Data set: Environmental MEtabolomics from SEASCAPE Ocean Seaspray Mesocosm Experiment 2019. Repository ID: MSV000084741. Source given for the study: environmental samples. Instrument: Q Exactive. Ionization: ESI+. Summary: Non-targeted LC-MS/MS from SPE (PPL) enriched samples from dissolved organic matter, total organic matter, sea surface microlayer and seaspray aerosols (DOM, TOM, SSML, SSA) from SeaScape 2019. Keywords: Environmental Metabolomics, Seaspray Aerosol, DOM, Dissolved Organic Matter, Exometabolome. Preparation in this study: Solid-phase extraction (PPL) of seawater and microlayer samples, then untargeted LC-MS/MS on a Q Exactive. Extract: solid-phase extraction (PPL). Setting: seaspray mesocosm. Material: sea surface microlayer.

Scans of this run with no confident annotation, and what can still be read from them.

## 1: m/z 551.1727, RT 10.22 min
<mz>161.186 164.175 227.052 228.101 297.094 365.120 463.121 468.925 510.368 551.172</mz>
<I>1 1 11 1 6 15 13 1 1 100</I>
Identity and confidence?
Likely formula C24H32O13 ([M+Na]+, ion C24H32NaO13+). Another ion of the same compound would help confirm this. (p = 0.75).
Peaks: m/z 551.172 C24H32NaO13+ precursor; m/z 463.121 C20H24NaO11+ (loss of C4H8O2); m/z 365.120 C16H22NaO8+; m/z 297.094 C12H18NaO7+; m/z 227.052 C8H12NaO6+

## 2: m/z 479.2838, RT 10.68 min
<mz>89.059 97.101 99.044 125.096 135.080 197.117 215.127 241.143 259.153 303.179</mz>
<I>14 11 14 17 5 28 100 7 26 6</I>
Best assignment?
Likely formula C23H42O10 ([M+H]+, ion C23H43O10+). (p = 0.87).
Peaks: m/z 303.179 C15H27O6+; m/z 259.153 C13H23O5+; m/z 241.143 C13H21O4+; m/z 215.127 C11H19O4+; m/z 197.117 C11H17O3+; m/z 135.080 C9H11O+; m/z 125.096 C8H13O+; m/z 99.044 C5H7O2+; m/z 97.101 C7H13+; m/z 89.059 C4H9O2+
Chance of each structure for C23H42O10 [M+H]+: O=C1CCCCCCCC(=O)OCCOCCOCCOCCOCCOCCOCCO1 (in silico) (22%); not listed (78%)

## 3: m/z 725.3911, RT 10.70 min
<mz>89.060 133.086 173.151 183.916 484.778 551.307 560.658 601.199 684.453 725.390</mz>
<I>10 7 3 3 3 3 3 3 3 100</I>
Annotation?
Composition C32H62NaO16+; not identified further. Another ion of the same compound would help confirm this.

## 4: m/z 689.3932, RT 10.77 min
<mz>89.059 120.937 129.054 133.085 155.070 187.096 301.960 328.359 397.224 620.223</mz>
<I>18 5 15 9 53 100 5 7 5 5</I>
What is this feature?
Tentative composition C31H61O16+. Another ion of the same compound would help confirm this. (p = 0.86).
Peaks: m/z 187.096 C9H15O4+; m/z 155.070 C8H11O3+; m/z 133.085 C6H13O3+; m/z 129.054 C6H9O3+; m/z 89.059 C4H9O2+

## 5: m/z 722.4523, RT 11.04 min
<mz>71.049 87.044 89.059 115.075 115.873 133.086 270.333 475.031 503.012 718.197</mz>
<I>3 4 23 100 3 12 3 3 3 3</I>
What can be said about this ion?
Low-mass fragments fit 133.086 C6H13O3+, 115.075 C6H11O2+, 89.059 C4H9O2+. Possible markers: 89.059 (polyethylene glycol unit). Tentative formulas, best first: C32H68NO16+ 0.49. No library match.

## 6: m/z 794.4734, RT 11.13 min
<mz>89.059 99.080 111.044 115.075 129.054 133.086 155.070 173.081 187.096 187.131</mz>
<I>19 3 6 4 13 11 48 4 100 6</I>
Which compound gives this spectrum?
Low-mass fragments fit 155.070 C8H11O3+, 133.086 C6H13O3+, 129.054 C6H9O3+, 111.044 C6H7O2+, 89.059 C4H9O2+. Possible markers: 89.059 (polyethylene glycol unit). No confident formula. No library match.

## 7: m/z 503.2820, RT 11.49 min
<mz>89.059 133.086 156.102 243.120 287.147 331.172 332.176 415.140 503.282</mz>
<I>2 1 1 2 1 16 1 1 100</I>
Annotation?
Low-mass fragments fit 133.086 C6H13O3+, 89.059 C4H9O2+. No confident formula. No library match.

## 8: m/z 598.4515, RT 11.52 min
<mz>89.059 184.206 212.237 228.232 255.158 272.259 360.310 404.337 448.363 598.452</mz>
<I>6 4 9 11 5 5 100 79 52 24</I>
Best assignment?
Likely formula C15H30O5 ([2M+NH4]+, ion C30H64NO10+). Another ion of the same compound would help confirm this. (p = 0.79).
Peaks: m/z 598.452 C30H64NO10+ precursor; m/z 448.363 C24H50NO6+; m/z 404.337 C22H46NO5+; m/z 360.310 C20H42NO4+; m/z 255.158 C14H23O4+; m/z 228.232 C14H30NO+; m/z 212.237 C14H30N+; m/z 89.059 C4H9O2+

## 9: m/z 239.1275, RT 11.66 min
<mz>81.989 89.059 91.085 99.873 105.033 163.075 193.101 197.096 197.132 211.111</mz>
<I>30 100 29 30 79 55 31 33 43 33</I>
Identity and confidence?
Tentative composition C13H19O4+.

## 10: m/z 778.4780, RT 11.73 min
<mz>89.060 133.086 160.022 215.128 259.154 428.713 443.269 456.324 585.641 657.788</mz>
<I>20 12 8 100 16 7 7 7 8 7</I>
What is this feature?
Likely formula C35H68O17 ([M+NH4]+, ion C35H72NO17+). This scan alone may not settle the call. (p = 0.92).
Peaks: m/z 259.154 C13H23O5+; m/z 215.128 C11H19O4+; m/z 133.086 C6H13O3+; m/z 89.060 C4H9O2+
Chance of each structure for C35H68O17 [M+NH4]+: O=C(O)CCCCCCCC(=O)OCCOCCOCCOCCOCCOCCOCCOCCOCCOCCOCCOCCOCCO (in silico) (19%); not listed (81%)

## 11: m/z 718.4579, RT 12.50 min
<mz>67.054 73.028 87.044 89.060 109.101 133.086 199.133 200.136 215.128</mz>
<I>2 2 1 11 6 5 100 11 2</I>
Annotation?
Likely formula C33H64O15 ([M+NH4]+, ion C33H68NO15+). (p = 0.74).
Peaks: m/z 199.133 C11H19O3+; m/z 133.086 C6H13O3+; m/z 109.101 C8H13+; m/z 89.060 C4H9O2+

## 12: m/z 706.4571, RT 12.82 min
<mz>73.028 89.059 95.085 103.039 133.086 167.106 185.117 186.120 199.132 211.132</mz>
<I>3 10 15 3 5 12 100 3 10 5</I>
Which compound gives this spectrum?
Tentative formulas, best first: C32H68NO15+ 0.51. The first would be C32H64O15 as [M+NH4]+. If C32H68NO15+: fragments: 211.132 C12H19O3+, 199.132 C11H19O3+, 185.117 C10H17O3+, 167.106 C10H15O2+, 133.086 C6H13O3+, 95.085 C7H11+, 89.059 C4H9O2+. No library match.

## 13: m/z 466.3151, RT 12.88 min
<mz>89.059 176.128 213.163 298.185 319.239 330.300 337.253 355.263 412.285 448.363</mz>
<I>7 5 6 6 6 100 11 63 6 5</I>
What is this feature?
Likely CC(CCC(=O)O)C1CCC2C3C(O)CC4CC(NCC(=O)O)CCC4(C)C3CC(O)C12C or a close isomer (C26H43NO6, [M+H]+). Likely class: Steroids and steroid derivatives. (p = 0.79).
Peaks: m/z 355.263 C24H35O2+; m/z 337.253 C24H33O+; m/z 330.300 C19H40NO3+; m/z 213.163 C16H21+; m/z 176.128 C8H18NO3+
Chance of each structure for C26H43NO6 [M+H]+: CC(CCC(=O)O)C1CCC2C3C(O)CC4CC(NCC(=O)O)CCC4(C)C3CC(O)C12C (26%); CC(CCC(=O)O)C1CCC2C3C(O)CC4CC(OC(=O)CN)CCC4(C)C3CC(O)C12C (6%); not listed (68%)

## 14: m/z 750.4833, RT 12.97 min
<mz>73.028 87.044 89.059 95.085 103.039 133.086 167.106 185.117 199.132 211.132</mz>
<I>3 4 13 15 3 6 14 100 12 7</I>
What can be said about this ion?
Low-mass fragments fit 167.106 C10H15O2+, 133.086 C6H13O3+, 95.085 C7H11+, 89.059 C4H9O2+. Tentative formulas, best first: C34H72NO16+ 0.35. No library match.

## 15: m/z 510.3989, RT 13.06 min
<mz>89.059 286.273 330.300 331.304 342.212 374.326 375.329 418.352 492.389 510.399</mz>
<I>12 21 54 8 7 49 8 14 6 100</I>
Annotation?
Tentative composition C26H56NO8+. The call may need more than this one scan. (p = 0.68).
Peaks: m/z 510.399 C26H56NO8+ precursor; m/z 492.389 C26H54NO7+ (loss of H2O); m/z 418.352 C23H48NO5+ (loss of C3H8O3); m/z 374.326 C21H44NO4+; m/z 342.212 C14H32NO8+; m/z 330.300 C19H40NO3+; m/z 286.273 C17H36NO2+; m/z 89.059 C4H9O2+

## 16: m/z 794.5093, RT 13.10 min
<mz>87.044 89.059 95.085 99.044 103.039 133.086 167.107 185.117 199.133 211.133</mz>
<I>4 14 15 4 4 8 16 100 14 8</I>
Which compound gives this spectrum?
Low-mass fragments fit 167.107 C10H15O2+, 133.086 C6H13O3+, 95.085 C7H11+, 89.059 C4H9O2+. No confident formula. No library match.

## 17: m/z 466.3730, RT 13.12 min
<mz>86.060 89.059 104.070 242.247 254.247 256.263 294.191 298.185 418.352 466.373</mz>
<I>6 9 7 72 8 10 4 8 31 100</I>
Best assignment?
Tentative composition C24H52NO7+. The call may need more than this one scan. (p = 0.68).
Peaks: m/z 466.373 C24H52NO7+ precursor; m/z 418.352 C23H48NO5+ (loss of CH4O2); m/z 298.185 C12H28NO7+; m/z 294.191 C13H28NO6+; m/z 256.263 C16H34NO+; m/z 254.247 C16H32NO+; m/z 242.247 C15H32NO+

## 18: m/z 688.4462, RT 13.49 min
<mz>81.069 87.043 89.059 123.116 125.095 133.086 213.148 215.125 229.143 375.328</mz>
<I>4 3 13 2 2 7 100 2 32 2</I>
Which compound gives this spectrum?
Likely formula C32H62O14 ([M+NH4]+, ion C32H66NO14+). (p = 0.88).
Peaks: m/z 229.143 C12H21O4+; m/z 213.148 C12H21O3+; m/z 133.086 C6H13O3+; m/z 89.059 C4H9O2+; m/z 81.069 C6H9+

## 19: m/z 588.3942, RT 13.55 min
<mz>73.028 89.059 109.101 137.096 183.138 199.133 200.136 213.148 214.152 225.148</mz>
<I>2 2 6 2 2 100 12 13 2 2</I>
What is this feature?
Likely formula C27H54O12 ([M+NH4]+, ion C27H58NO12+). (p = 0.77).
Peaks: m/z 213.148 C12H21O3+; m/z 199.133 C11H19O3+; m/z 109.101 C8H13+

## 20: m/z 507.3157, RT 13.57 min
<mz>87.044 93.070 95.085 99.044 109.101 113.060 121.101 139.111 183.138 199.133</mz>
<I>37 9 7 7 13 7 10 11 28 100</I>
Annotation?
Tentative formulas, best first: C25H47O10+ 0.82. The first would be C25H46O10 as [M+H]+. If C25H47O10+: peaks explained: 199.133 C11H19O3+, 183.138 C11H19O2+, 139.111 C9H15O+, 121.101 C9H13+, 113.060 C6H9O2+, 109.101 C8H13+, 99.044 C5H7O2+, 95.085 C7H11+, 93.070 C7H9+, 87.044 C4H7O2+. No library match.

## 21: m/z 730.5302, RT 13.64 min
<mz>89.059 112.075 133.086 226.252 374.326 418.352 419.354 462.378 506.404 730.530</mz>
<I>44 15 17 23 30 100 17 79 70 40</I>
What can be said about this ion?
Low-mass fragments fit 133.086 C6H13O3+, 112.075 C6H10NO+, 89.059 C4H9O2+. Possible markers: 133.086 (polyethylene glycol unit), 89.059 (polyethylene glycol unit). No confident formula. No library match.

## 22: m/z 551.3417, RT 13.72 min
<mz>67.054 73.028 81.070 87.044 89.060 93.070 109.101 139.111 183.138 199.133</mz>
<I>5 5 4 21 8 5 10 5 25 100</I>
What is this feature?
Tentative formulas, best first: C27H51O11+ 0.84. The first would be C27H50O11 as [M+H]+. If C27H51O11+: assigned ions: 199.133 C11H19O3+, 183.138 C11H19O2+, 139.111 C9H15O+, 109.101 C8H13+, 93.070 C7H9+, 89.060 C4H9O2+, 87.044 C4H7O2+, 73.028 C3H5O2+, 67.054 C5H7+. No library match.

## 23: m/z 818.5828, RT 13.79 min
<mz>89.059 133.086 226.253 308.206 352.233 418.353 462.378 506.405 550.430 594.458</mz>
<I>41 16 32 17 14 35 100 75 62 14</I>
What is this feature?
Low-mass fragments fit 133.086 C6H13O3+, 89.059 C4H9O2+. Possible markers: 133.086 (polyethylene glycol unit), 89.059 (polyethylene glycol unit). No confident formula. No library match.

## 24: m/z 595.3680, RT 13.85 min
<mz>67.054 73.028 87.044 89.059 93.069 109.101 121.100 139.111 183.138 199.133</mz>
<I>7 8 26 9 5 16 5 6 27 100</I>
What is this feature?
Tentative formulas, best first: C29H55O12+ 0.77; C30H51N4O8+ 0.08. The first would be C29H54O12 as [M+H]+. If C29H55O12+: peaks explained: 199.133 C11H19O3+, 183.138 C11H19O2+, 139.111 C9H15O+, 121.100 C9H13+, 109.101 C8H13+, 93.069 C7H9+, 89.059 C4H9O2+, 87.044 C4H7O2+, 73.028 C3H5O2+, 67.054 C5H7+. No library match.

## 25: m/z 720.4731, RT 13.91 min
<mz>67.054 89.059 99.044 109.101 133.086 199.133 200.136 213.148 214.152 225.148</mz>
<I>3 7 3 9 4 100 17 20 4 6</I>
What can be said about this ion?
Tentative composition C33H70NO15+. (p = 0.50).
Peaks: m/z 225.148 C13H21O3+; m/z 213.148 C12H21O3+; m/z 199.133 C11H19O3+; m/z 109.101 C8H13+; m/z 89.059 C4H9O2+

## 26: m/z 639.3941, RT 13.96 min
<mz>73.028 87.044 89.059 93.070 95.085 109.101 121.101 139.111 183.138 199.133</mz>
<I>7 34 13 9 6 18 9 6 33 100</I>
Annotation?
Tentative formulas, best first: C31H59O13+ 0.79. The first would be C31H58O13 as [M+H]+. If C31H59O13+: peaks explained: 199.133 C11H19O3+, 183.138 C11H19O2+, 139.111 C9H15O+, 121.101 C9H13+, 109.101 C8H13+, 95.085 C7H11+, 93.070 C7H9+, 89.059 C4H9O2+, 87.044 C4H7O2+, 73.028 C3H5O2+. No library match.

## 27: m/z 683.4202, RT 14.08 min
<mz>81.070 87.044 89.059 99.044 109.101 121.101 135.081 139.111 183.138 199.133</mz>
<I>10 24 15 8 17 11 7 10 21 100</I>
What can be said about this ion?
Low-mass fragments fit 139.111 C9H15O+, 121.101 C9H13+, 109.101 C8H13+, 99.044 C5H7O2+, 89.059 C4H9O2+, 87.044 C4H7O2+, 81.070 C6H9+. Possible markers: 89.059 (polyethylene glycol unit). No confident formula. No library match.

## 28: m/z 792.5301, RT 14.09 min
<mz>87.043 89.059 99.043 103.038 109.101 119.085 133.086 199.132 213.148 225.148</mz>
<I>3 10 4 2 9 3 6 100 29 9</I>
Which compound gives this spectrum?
Low-mass fragments fit 133.086 C6H13O3+, 109.101 C8H13+, 89.059 C4H9O2+. No confident formula. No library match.

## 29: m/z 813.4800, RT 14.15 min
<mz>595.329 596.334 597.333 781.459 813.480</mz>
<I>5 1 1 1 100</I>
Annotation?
Tentative composition C50H66N2NaO6+. (p = 0.71).
Peaks: m/z 813.480 C50H66N2NaO6+ precursor; m/z 595.329 C39H44N2NaO2+

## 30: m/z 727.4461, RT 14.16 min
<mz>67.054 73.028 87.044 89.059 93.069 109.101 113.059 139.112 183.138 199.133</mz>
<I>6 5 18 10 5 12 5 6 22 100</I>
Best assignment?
Tentative formulas, best first: C35H67O15+ 0.64. The first would be C35H66O15 as [M+H]+. If C35H67O15+: main product ions: 199.133 C11H19O3+, 183.138 C11H19O2+, 139.112 C9H15O+, 113.059 C6H9O2+, 109.101 C8H13+, 93.069 C7H9+, 89.059 C4H9O2+, 87.044 C4H7O2+, 73.028 C3H5O2+, 67.054 C5H7+. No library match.

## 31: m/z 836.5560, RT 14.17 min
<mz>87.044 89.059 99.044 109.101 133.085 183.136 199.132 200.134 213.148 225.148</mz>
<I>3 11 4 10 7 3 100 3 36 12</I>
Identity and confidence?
Low-mass fragments fit 133.085 C6H13O3+, 109.101 C8H13+, 89.059 C4H9O2+. No confident formula. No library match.

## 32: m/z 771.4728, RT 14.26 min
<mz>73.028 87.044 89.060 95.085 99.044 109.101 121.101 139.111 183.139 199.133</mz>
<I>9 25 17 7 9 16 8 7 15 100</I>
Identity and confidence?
Low-mass fragments fit 139.111 C9H15O+, 121.101 C9H13+, 109.101 C8H13+, 99.044 C5H7O2+, 95.085 C7H11+, 89.060 C4H9O2+, 87.044 C4H7O2+, 73.028 C3H5O2+. Possible markers: 89.060 (polyethylene glycol unit). No confident formula. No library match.

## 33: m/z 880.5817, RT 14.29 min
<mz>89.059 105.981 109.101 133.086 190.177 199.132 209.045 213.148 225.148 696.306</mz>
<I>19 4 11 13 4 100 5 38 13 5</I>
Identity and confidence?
Low-mass fragments fit 133.086 C6H13O3+, 109.101 C8H13+, 89.059 C4H9O2+. Possible markers: 89.059 (polyethylene glycol unit). No confident formula. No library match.

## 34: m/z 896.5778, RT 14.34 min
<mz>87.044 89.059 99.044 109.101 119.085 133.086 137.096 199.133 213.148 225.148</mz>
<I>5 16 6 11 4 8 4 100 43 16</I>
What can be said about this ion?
Low-mass fragments fit 133.086 C6H13O3+, 109.101 C8H13+, 99.044 C5H7O2+, 89.059 C4H9O2+, 87.044 C4H7O2+. Possible markers: 89.059 (polyethylene glycol unit). No confident formula. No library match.
